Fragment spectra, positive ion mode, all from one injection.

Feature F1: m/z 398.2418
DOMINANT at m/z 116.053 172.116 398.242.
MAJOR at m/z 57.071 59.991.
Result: Composition C21H33N3NaO3+; not identified further. Another ion of the same compound would help confirm this. Much of the strong signal is not assigned to this ion. Retention 42.4 min.

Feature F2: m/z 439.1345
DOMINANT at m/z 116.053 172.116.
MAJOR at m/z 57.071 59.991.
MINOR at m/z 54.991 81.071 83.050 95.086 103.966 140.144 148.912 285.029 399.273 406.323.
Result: Low-mass fragments fit 140.144 C9H18N+, 95.086 C7H11+, 81.071 C6H9+, 57.071 C4H9+. Formula: undetermined. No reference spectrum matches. Retention 42.4 min.

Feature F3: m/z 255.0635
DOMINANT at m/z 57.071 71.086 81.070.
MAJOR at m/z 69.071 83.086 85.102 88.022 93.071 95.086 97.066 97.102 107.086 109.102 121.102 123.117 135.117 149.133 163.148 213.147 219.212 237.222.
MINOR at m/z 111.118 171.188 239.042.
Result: Low-mass fragments fit 97.102 C7H13+, 97.066 C6H9O+, 95.086 C7H11+, 93.071 C7H9+, 85.102 C6H13+, 83.086 C6H11+, 81.070 C6H9+, 71.086 C5H11+, 69.071 C5H9+, 57.071 C4H9+. Ranked ion formulas (unconfirmed): C8H16O7P+ 0.29. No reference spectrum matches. Retention 42.4 min.

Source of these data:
Source given for the study: environmental samples
This injection: method: amino acid targeted analysis; material: fracking fluid
Study: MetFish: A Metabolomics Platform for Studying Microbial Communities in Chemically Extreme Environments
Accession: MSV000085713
